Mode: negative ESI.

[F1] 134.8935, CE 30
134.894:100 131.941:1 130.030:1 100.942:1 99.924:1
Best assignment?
Reads as inorganic or metal-containing ion. (p = 0.65). tR 0.8 min.

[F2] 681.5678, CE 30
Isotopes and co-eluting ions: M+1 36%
283.300:3 283.264:100[C18H35O2-]
Which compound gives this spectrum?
Tentative composition C41H77O7-. tR 3.1 min.

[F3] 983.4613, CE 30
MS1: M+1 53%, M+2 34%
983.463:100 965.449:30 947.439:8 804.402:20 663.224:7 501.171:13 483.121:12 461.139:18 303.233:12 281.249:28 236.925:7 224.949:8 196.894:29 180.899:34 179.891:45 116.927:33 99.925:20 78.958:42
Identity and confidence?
Mass differences fit H2O to 965.449, 2 H2O to 947.439. tR 4.1 min.

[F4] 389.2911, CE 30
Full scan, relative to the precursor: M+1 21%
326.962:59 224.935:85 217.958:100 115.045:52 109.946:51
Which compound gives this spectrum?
Tentative composition C21H41O6-. This ion alone may not settle the call. Much of the strong signal is not assigned to this ion. tR 3.0 min.

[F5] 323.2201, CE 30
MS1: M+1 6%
323.220:27[C17H32NaO4- (precursor)] 255.233:100[C16H31O2- loss of CHNaO2]
What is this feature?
C17H32NaO4-; most likely C17H34O4 as [M+Na-2H]-. No structure assigned. Class: Fatty Acyls. This ion alone may not settle the call. (p = 0.72). tR 2.3 min.

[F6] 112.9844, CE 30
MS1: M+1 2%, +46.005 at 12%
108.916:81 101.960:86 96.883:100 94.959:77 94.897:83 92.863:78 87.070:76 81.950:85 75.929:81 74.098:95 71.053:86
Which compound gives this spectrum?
Reads as inorganic or metal-containing ion. (p = 0.65). tR 0.5 min.

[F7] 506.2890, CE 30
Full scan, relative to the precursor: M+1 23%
506.290:9[C24H45NO8P- (precursor)] 482.888:3 322.189:2 281.284:3 281.249:100[C18H33O2-] 281.221:2 220.747:3 78.958:2
Which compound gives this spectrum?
C24H45NO8P-; most likely C24H46NO8P as [M-H]-. No structure assigned. Class: Glycerophospholipids. A better scan would help confirm this. (p = 0.92). tR 1.6 min.
Chance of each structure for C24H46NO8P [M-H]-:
  CCCCCCCCC=CCCCCCCCC(=O)OCC(COP(=O)(O)OCCN)OC=O (in silico) 0.14
  CCCCCCCCC=CCCCCCCCC(=O)OC(COC=O)COP(=O)(O)OCCN (in silico) 0.07
  other 0.79

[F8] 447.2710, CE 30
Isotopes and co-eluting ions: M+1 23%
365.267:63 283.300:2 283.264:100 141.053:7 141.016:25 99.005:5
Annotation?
Formula candidates: C21H39N2O8- 0.13. tR 3.1 min.

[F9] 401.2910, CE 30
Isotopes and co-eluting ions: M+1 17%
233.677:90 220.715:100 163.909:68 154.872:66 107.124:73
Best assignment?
Tentative composition C22H41O6-. Much of the strong signal is not assigned to this ion. tR 2.6 min.

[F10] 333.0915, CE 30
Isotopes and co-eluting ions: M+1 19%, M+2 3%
289.103:2 255.114:26[C15H15N2O2- loss of CH2O2S] 192.048:100[C10H10NOS-] 171.059:10[C7H11N2OS-] 149.035:2 74.006:96 71.990:6
Which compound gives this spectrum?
Likely Penicillin G, CC1(C)SC2C(NC(=O)Cc3ccccc3)C(=O)N2C1C(=O)O or a close isomer (C16H18N2O4S, [M-H]-). Class: Peptidomimetics. (p = 0.89). tR 0.4 min.
Chance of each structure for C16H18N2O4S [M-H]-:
  Penicillin G, CC1(C)SC2C(NC(=O)Cc3ccccc3)C(=O)N2C1C(=O)O 0.89
  other 0.11

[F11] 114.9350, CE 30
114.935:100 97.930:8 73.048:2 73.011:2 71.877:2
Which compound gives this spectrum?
Reads as inorganic or metal-containing ion. (p = 0.65). tR 0.9 min.

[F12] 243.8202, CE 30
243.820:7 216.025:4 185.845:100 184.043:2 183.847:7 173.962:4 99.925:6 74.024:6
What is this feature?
Reads as inorganic or metal-containing ion. (p = 0.80). tR 0.4 min.

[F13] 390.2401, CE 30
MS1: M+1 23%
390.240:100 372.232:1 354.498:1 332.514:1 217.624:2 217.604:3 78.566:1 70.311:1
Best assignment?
Tentative composition C21H32N3O4-. A better scan would help confirm this. tR 0.8 min.

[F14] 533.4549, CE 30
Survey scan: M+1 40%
533.456:37[C32H62NaO4- (precursor)] 255.233:100[C16H31O2-] 213.871:3 213.844:2
Best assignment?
Tentative composition C32H62NaO4-. This ion alone may not settle the call. (p = 0.85). tR 2.2 min.

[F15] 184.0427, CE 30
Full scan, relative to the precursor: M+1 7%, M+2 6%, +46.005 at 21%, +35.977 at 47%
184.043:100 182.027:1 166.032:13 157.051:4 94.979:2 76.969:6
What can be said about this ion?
Mass differences fit H2O to 166.032. tR 2.4 min.

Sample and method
Species: Homo sapiens
MS platform: Thermo Q Exactive HF hybrid Orbitrap
Study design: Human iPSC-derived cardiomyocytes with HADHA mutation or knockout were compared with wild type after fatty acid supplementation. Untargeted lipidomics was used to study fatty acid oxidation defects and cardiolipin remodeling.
Sample metadata: treatment: fatty acid supplementation; genotype: HADHA mutant; method: reversed phase C18, negative mode; time: 6 days; material: iPSC-derived cardiomyocytes; mass range: lowmz
Dataset: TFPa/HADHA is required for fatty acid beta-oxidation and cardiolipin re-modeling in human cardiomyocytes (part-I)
